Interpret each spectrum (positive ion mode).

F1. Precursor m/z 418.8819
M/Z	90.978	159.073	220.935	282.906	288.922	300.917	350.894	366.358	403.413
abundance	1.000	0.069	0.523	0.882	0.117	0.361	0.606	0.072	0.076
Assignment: Reads as inorganic or metal-containing ion. RT = 22.9 min CE 25.

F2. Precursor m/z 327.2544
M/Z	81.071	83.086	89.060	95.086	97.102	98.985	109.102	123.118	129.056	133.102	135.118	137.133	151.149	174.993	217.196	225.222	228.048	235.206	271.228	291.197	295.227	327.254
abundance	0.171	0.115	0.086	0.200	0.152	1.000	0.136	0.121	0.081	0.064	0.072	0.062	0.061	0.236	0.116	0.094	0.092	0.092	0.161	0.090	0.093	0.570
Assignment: Ion formula C19H35O4+; adduct and structure open. This scan alone may not settle the call. The spectrum may be mixed. RT = 22.9 min CE 25.

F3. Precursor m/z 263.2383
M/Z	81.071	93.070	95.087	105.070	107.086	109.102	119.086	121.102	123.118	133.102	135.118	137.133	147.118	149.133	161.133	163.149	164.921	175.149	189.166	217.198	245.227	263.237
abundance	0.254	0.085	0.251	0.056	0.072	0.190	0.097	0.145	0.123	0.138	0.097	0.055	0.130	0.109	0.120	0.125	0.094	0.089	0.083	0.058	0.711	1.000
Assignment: Mass differences fit H2O to 245.227. Small ions: 161.133 C12H17+, 149.133 C11H17+, 147.118 C11H15+, 137.133 C10H17+, 135.118 C10H15+, 133.102 C10H13+, 123.118 C9H15+, 119.086 C9H11+, 109.102 C8H13+, 107.086 C8H11+, 105.070 C8H9+, 95.087 C7H11+, 93.070 C7H9+, 81.071 C6H9+. RT = 22.9 min CE 25.

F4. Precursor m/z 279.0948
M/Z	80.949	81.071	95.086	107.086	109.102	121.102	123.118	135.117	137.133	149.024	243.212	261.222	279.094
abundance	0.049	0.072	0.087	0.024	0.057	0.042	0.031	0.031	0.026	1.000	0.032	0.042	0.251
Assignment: Tentative composition C18H16OP+. The call may need more than this one scan. Some main peaks are unassigned, so the spectrum may be mixed. The spectrum may be mixed. RT = 22.9 min CE 25.

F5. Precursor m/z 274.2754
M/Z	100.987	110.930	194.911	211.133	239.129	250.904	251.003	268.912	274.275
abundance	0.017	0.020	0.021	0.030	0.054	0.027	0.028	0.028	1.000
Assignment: Tentative composition C16H36NO2+. This scan alone may not settle the call. RT = 22.9 min CE 25.

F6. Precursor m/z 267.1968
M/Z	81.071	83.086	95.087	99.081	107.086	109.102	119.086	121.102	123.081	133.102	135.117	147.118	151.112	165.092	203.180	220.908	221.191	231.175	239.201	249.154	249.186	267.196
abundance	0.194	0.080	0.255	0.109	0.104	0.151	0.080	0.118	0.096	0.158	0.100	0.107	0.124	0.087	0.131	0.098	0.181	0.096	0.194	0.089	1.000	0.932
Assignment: Ion formula C16H27O3+; adduct and structure open. RT = 22.9 min CE 25.

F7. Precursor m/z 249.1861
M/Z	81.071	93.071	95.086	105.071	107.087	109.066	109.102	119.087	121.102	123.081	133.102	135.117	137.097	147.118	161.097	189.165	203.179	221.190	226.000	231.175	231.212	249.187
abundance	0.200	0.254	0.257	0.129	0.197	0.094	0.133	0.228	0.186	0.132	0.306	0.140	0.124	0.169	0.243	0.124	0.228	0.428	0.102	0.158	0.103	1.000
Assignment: Ion formula C16H25O2+; adduct and structure open. RT = 22.9 min CE 25.
Peak formulas, by exact mass: 81.071 C6H9+; 93.071 C7H9+; 95.086 C7H11+; 105.071 C8H9+; 107.087 C8H11+; 109.066 C7H9O+; 109.102 C8H13+; 119.087 C9H11+; 123.081 C8H11O+; 133.102 C10H13+; 135.117 C10H15+; 137.097 C9H13O+; 147.118 C11H15+; 161.097 C11H13O+; 189.165 C14H21+; 231.175 C16H23O+; 249.187 C16H25O2+ precursor

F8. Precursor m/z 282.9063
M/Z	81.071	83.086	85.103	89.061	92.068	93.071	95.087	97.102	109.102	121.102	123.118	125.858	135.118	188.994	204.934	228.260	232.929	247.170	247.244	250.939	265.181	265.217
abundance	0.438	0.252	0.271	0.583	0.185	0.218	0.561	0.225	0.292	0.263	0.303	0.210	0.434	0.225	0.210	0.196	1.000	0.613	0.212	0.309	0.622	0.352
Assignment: Small ions: 81.071 C6H9+. The spectrum may be mixed. RT = 22.9 min CE 25.

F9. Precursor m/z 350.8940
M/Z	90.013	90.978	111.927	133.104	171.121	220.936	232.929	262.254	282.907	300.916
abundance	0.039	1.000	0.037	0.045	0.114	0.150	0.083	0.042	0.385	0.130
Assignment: Reads as inorganic or metal-containing ion. RT = 22.9 min CE 25.

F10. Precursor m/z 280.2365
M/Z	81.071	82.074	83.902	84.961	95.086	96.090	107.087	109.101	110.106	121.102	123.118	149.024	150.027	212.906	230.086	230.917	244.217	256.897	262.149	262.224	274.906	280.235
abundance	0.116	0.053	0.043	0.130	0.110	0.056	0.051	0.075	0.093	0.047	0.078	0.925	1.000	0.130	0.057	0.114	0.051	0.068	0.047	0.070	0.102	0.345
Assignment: Ion formula C18H31O2+; adduct and structure open. The selected precursor is its M+1 isotope peak. The spectrum may be mixed. RT = 22.9 min CE 25.

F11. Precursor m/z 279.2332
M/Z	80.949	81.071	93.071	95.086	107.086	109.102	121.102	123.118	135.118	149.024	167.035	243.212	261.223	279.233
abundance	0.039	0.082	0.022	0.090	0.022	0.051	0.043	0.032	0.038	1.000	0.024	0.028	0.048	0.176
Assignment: Ion formula C18H31O2+; adduct and structure open. Some main peaks are unassigned, so the spectrum may be mixed. The spectrum may be mixed. RT = 22.9 min CE 25.

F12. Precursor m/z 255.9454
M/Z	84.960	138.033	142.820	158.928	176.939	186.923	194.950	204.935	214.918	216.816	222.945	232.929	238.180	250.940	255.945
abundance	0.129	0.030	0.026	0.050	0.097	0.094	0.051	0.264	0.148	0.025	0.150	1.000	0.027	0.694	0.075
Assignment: Reads as inorganic or metal-containing ion. RT = 22.9 min CE 25.

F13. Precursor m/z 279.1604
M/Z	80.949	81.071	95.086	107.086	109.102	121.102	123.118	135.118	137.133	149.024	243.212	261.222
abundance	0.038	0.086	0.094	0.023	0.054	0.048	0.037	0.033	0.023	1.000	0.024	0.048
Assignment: Ion C16H23O4+, likely [M+H]+ of C16H22O4; structure open. Likely class: Benzene and substituted derivatives. The spectrum may be mixed. RT = 22.9 min CE 25.
Structure candidates for C16H22O4 [M+H]+, most likely first: Dibutyl phthalate, CCCCOC(=O)c1ccccc1C(=O)OCCCC: 30%; Diisobutyl phthalate, CC(C)COC(=O)c1ccccc1C(=O)OCC(C)C: 6%; not listed: 64%
Peak formulas, by exact mass: 81.071 C6H9+; 95.086 C7H11+; 109.102 C8H13+; 149.024 C8H5O3+

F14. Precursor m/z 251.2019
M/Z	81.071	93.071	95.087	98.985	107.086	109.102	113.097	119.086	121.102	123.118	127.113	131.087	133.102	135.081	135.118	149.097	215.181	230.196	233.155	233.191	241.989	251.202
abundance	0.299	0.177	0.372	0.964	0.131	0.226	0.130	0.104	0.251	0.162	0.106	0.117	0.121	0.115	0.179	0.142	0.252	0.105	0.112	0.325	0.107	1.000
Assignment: Ion formula C16H27O2+; adduct and structure open. RT = 22.9 min CE 25.
Peak formulas, by exact mass: 81.071 C6H9+; 93.071 C7H9+; 95.087 C7H11+; 107.086 C8H11+; 109.102 C8H13+; 113.097 C7H13O+; 119.086 C9H11+; 123.118 C9H15+; 127.113 C8H15O+; 131.087 C10H11+; 133.102 C10H13+; 135.081 C9H11O+; 135.118 C10H15+; 149.097 C10H13O+; 215.181 C16H23+; 233.191 C16H25O+; 251.202 C16H27O2+ precursor

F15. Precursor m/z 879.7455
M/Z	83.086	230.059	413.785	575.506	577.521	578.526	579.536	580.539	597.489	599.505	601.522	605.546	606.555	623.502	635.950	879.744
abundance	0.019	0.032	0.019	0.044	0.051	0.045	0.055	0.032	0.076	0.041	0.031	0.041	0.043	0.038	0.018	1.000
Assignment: Ion C55H100NaO6+, likely [M+Na]+ of C55H100O6; structure open. Likely class: Glycerolipids. This scan alone may not settle the call. RT = 22.9 min CE 25.
Peak formulas, by exact mass: 83.086 C6H11+; 577.521 C35H70NaO4+; 579.536 C35H72NaO4+; 597.489 C37H66NaO4+; 599.505 C37H68NaO4+; 879.744 C55H100NaO6+ precursor

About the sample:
Organism or sample type: Mus musculus
Mass spectrometer: Thermo Q Exactive Plus Orbitrap
Run details: genotype: LBP overexpression knock-in (LBP KI/KI); material: liver; time: 16 weeks; method: positive mode, reversed phase C18; treatment: high-fat diet; chromatography: Reversed phase; ACQUITY UPLC CSH C18 (100 x 2.1mm,1.7um)
Title: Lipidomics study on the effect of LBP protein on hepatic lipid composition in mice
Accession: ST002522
